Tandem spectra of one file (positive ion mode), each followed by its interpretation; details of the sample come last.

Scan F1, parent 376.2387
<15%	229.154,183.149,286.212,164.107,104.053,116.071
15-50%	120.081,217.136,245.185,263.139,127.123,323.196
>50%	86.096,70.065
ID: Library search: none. No confident formula. Low-mass fragments fit 127.123 C7H15N2+, 120.081 C8H10N+, 116.071 C5H10NO2+, 86.096 C5H12N+, 70.065 C4H8N+. Eluted at 2.6 min.

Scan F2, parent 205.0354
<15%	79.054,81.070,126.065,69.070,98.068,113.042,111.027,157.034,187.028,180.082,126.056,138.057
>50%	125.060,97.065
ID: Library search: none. Formula candidates: C8H13O2S2+ (59% of fragment height). Under C8H13O2S2+: peaks explained: 125.060 C7H9O2+, 113.042 C6H9S+, 111.027 C6H7S+, 97.065 C6H9O+, 81.070 C6H9+, 79.054 C6H7+, 69.070 C5H9+. Eluted at 3.8 min.

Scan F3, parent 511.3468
<15%	154.084 [C6H13NNaO2+],86.096 [C5H12N+],70.065 [C4H8N+],136.076 [C8H10NO+],72.081 [C4H10N+],110.071 [C5H8N3+],129.103,84.044,120.081,74.060,213.123,187.108
15-50%	268.171
>50%	267.167
ID: Likely formula C12H24N2O3 ([2M+Na]+, ion C24H48N4NaO6+). This ion alone may not settle the call. Eluted at 1.6 min.

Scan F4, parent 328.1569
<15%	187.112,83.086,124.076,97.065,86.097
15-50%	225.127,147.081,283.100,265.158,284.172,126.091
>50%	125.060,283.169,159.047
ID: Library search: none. No confident formula. Precursor loses C2H7N to 283.100. Low-mass fragments fit 86.097 C5H12N+, 83.086 C6H11+. Eluted at 3.3 min.

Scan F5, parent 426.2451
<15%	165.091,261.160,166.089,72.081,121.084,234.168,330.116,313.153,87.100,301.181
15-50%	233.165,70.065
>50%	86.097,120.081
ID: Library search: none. No confident formula. Low-mass fragments fit 120.081 C8H10N+, 86.097 C5H12N+, 72.081 C4H10N+, 70.065 C4H8N+. Eluted at 3.1 min.

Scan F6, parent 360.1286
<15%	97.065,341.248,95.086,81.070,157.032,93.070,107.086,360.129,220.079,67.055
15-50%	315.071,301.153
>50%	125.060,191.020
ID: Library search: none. No confident formula. Precursor loses C2H7N to 315.071. Low-mass fragments fit 125.060 C7H9O2+, 107.086 C8H11+, 95.086 C7H11+, 93.070 C7H9+, 81.070 C6H9+, 67.055 C5H7+. Eluted at 4.0 min.

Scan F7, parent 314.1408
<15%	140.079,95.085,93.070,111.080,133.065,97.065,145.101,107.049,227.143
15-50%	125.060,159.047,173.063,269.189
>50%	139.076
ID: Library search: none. Formula candidates: C15H24NO4S+ (76% of fragment height). Low-mass fragments fit 145.101 C11H13+, 95.085 C7H11+, 93.070 C7H9+. Eluted at 3.8 min.

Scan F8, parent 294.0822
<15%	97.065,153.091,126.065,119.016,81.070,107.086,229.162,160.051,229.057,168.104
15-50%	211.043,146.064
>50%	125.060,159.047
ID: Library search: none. Formula candidates: C11H20NO4S2+ (78% of fragment height). Low-mass fragments fit 81.070 C6H9+. Eluted at 3.2 min.

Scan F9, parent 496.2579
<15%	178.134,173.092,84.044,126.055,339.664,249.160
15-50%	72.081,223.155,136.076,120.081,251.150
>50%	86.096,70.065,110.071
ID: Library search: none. No confident formula. Low-mass fragments fit 136.076 C8H10NO+, 120.081 C8H10N+, 86.096 C5H12N+, 84.044 C4H6NO+, 72.081 C4H10N+, 70.065 C4H8N+. Eluted at 2.4 min.

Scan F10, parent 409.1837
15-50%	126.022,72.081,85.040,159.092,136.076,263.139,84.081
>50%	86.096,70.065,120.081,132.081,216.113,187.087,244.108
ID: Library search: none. No confident formula. Low-mass fragments fit 159.092 C10H11N2+, 136.076 C8H10NO+, 132.081 C9H10N+, 120.081 C8H10N+, 86.096 C5H12N+, 85.040 C3H5N2O+, 84.081 C5H10N+, 72.081 C4H10N+, 70.065 C4H8N+. Eluted at 2.9 min.

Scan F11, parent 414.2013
<15%	72.081 [C4H10N+],143.118 [C7H15N2O+],221.128 [C12H17N2O2+],176.107 [C11H14NO+],245.186,249.123 [C13H17N2O3+],199.181,171.113 [C8H15N2O2+],166.086 [C9H12NO2+],302.149 [C16H20N3O3+],110.071 [C5H8N3+]
15-50%	70.065 [C4H8N+],120.081 [C8H10N+]
>50%	86.096 [C5H12N+]
ID: [M+H]+ of C22H27N3O5; a weak lead is Phe-Thr-Phe, CC(O)C(NC(=O)C(N)Cc1ccccc1)C(=O)NC(Cc1ccccc1)C(=O)O or something close to it. Eluted at 2.7 min.
Chance of each structure for C22H27N3O5 [M+H]+: Phe-Thr-Phe, CC(O)C(NC(=O)C(N)Cc1ccccc1)C(=O)NC(Cc1ccccc1)C(=O)O 11% | Thr-Phe-Phe, CC(O)C(N)C(=O)NC(Cc1ccccc1)C(=O)NC(Cc1ccccc1)C(=O)O 3% | something else 86%

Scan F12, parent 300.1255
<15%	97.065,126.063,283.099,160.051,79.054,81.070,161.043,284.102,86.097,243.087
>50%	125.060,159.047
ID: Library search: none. Formula candidates: C14H22NO4S+ (79% of fragment height). Under C14H22NO4S+: main product ions: 283.099 C14H19O4S+, 159.047 C7H11O2S+, 125.060 C7H9O2+, 97.065 C6H9O+. Eluted at 3.3 min.

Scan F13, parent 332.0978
<15%	97.065 [C6H9O+],157.032 [C7H9O2S+],315.071 [C14H19O4S2+ (loss of NH3)],126.063,192.023,193.015,60.045,79.054,81.070,316.074,269.190,285.184
>50%	125.060 [C7H9O2+],191.020 [C7H11O2S2+]
ID: Likely formula C14H18O4S2 ([M+NH4]+, ion C14H22NO4S2+). Eluted at 4.0 min.

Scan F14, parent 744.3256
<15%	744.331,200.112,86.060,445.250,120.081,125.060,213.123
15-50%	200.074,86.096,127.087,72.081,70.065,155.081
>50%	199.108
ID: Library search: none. No confident formula. Low-mass fragments fit 120.081 C8H10N+, 86.096 C5H12N+, 86.060 C4H8NO+, 72.081 C4H10N+, 70.065 C4H8N+. Eluted at 2.6 min.

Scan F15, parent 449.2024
15-50%	120.081 [C8H10N+],261.090 [C10H17N2O4S+],72.081 [C4H10N+],171.113 [C8H15N2O2+],150.058 [C5H12NO2S+],167.081 [C8H11N2O2+],104.053 [C4H10NS+],102.055 [C4H8NO2+],213.087 [C9H13N2O4+],136.076 [C8H10NO+],210.149 [C12H20NO2+]
>50%	143.118 [C7H15N2O+],86.096 [C5H12N+],70.065 [C4H8N+]
ID: Best ion formula, uncertain: C18H33N4O7S+. Eluted at 2.1 min.

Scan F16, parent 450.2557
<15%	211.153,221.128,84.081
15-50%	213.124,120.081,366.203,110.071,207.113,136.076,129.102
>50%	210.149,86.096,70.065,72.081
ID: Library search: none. No confident formula. Low-mass fragments fit 136.076 C8H10NO+, 120.081 C8H10N+, 86.096 C5H12N+, 84.081 C5H10N+, 72.081 C4H10N+, 70.065 C4H8N+. Eluted at 1.8 min.

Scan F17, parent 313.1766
15-50%	118.086 [C5H12NO2+],313.175 [C15H25N2O5+ precursor],129.102 [C6H13N2O+],110.071,215.139 [C10H19N2O3+ (loss of C5H6O2)],143.118 [C7H15N2O+],189.124 [C8H17N2O3+],84.081 [C5H10N+],125.060 [C7H9O2+],116.071 [C5H10NO2+]
>50%	168.102 [C9H14NO2+],86.096 [C5H12N+],70.065 [C4H8N+],72.081 [C4H10N+]
ID: Best ion formula, uncertain: C15H25N2O5+. This ion alone may not settle the call. Eluted at 1.5 min.

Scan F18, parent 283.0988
<15%	126.063,79.054,81.070,160.051,98.068,69.070
15-50%	159.047 [C7H11O2S+],97.065 [C6H9O+]
>50%	125.060 [C7H9O2+]
ID: Best ion formula, uncertain: C14H19O4S+. Eluted at 3.3 min.

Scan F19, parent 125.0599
<15%	56.965,98.068,55.055 [C4H7+ (loss of C3H2O2)],108.045,110.025
15-50%	79.054 [C6H7+ (loss of CH2O2)],125.060 [C7H9O2+ precursor],102.970,84.044,69.070 [C5H9+ (loss of C2O2)],120.981,81.070 [C6H9+ (loss of CO2)]
>50%	84.960,97.065 [C6H9O+ (loss of CO)]
ID: Ion formula C7H9O2+; adduct and structure open. Eluted at 3.2 min.

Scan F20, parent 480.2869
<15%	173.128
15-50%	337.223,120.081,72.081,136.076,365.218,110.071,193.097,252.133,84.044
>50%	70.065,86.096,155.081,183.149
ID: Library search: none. No confident formula. Low-mass fragments fit 136.076 C8H10NO+, 120.081 C8H10N+, 86.096 C5H12N+, 84.044 C4H6NO+, 72.081 C4H10N+, 70.065 C4H8N+. Eluted at 2.2 min.

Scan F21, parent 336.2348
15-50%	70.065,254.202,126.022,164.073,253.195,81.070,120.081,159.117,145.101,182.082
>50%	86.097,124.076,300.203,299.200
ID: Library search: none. No confident formula. Low-mass fragments fit 159.117 C12H15+, 145.101 C11H13+, 120.081 C8H10N+, 86.097 C5H12N+, 81.070 C6H9+, 70.065 C4H8N+. Eluted at 3.0 min.

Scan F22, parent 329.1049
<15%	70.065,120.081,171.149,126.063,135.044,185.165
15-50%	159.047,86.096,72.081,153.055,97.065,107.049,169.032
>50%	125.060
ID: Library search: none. No confident formula. Low-mass fragments fit 120.081 C8H10N+, 86.096 C5H12N+, 72.081 C4H10N+, 70.065 C4H8N+. Eluted at 2.4 min.

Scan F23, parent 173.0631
<15%	79.054 [C6H7+ (loss of C2H6O2S)],126.063,81.070 [C6H9+ (loss of C2H4O2S)],98.068,69.070 [C5H9+],150.014,122.019,86.096,118.065,80.058,67.054,173.063 [C8H13O2S+ precursor]
>50%	125.060 [C7H9O2+ (loss of CH4S)],97.065 [C6H9O+ (loss of C2H4OS)]
ID: Likely formula C8H12O2S ([M+H]+, ion C8H13O2S+). Eluted at 2.7 min.
Chance of each structure for C8H12O2S [M+H]+: Phomanone A, CSC1CC(=O)C(CO)=C1C 10% | S-methyl 5-methyl-4-oxohex-5-enethioate, C=C(C)C(=O)CCC(=O)SC 4% | S-methyl (E)-5-methyl-4-oxohex-2-enethioate, CSC(=O)C=CC(=O)C(C)C 3% | something else 83%

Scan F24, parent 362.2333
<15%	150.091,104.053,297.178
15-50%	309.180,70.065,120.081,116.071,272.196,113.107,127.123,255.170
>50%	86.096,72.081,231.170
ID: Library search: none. No confident formula. Low-mass fragments fit 127.123 C7H15N2+, 120.081 C8H10N+, 116.071 C5H10NO2+, 113.107 C6H13N2+, 86.096 C5H12N+, 72.081 C4H10N+, 70.065 C4H8N+. Eluted at 2.2 min.

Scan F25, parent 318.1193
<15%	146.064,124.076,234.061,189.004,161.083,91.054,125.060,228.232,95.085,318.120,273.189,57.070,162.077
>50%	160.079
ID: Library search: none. Formula candidates: C14H24NO3S2+ (82% of fragment height). The first would be C14H23NO3S2 as [M+H]+. Under C14H24NO3S2+: peaks explained: 234.061 C9H16NO2S2+, 189.004 C7H9O2S2+, 160.079 C7H14NOS+, 146.064 C6H12NOS+, 125.060 C7H9O2+, 124.076 C7H10NO+, 95.085 C7H11+, 91.054 C7H7+. Eluted at 3.9 min.

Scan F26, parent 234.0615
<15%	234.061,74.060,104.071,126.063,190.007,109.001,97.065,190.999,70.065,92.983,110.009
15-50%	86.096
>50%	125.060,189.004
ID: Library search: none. Formula candidates: C9H16NO2S2+ (81% of fragment height); C8H12NO7+ (69% of fragment height). The first would be C9H15NO2S2 as [M+H]+. Under C9H16NO2S2+: peaks explained: 189.004 C7H9O2S2+, 125.060 C7H9O2+, 110.009 C2H8NS2+, 104.071 C4H10NO2+, 97.065 C6H9O+, 92.983 C2H5S2+, 86.096 C5H12N+, 74.060 C3H8NO+, 70.065 C4H8N+. Precursor loses C2H7N to 189.004. Eluted at 1.5 min.

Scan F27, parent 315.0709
<15%	157.032 [C7H9O2S+],126.063,79.054 [C6H7+],81.070,192.023,193.015,297.184,269.189,69.070,98.068,251.179
15-50%	191.020 [C7H11O2S2+],97.065 [C6H9O+]
>50%	125.060 [C7H9O2+]
ID: Best ion formula, uncertain: C14H19O4S2+. This ion alone may not settle the call. Eluted at 4.0 min.

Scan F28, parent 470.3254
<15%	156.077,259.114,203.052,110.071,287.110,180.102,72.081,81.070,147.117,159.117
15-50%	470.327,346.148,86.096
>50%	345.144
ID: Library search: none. No confident formula. Low-mass fragments fit 156.077 C6H10N3O2+, 86.096 C5H12N+, 72.081 C4H10N+. Eluted at 3.5 min.

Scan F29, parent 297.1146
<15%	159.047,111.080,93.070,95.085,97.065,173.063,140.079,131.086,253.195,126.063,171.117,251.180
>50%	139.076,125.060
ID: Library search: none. Formula candidates: C15H21O4S+ (82% of fragment height). Low-mass fragments fit 131.086 C10H11+, 95.085 C7H11+, 93.070 C7H9+. Eluted at 3.7 min.

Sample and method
Organism: Mus musculus
Mass spectrometer: Q-Exactive
Preparation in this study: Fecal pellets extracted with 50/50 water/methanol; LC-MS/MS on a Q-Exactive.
Time: collection 3
Cage: 1
Dose: 8 weeks
Genotype: LDLR knockout
Setting: In chamber
Treatment: intermittent hypoxia (IHH)
Material: feces
Medium: high-fat diet
Latitude and longitude as deposited: 32.84 N, 117.26 W
Extract: 50/50 water/methanol
Study: Mouse Fecal Metabolites
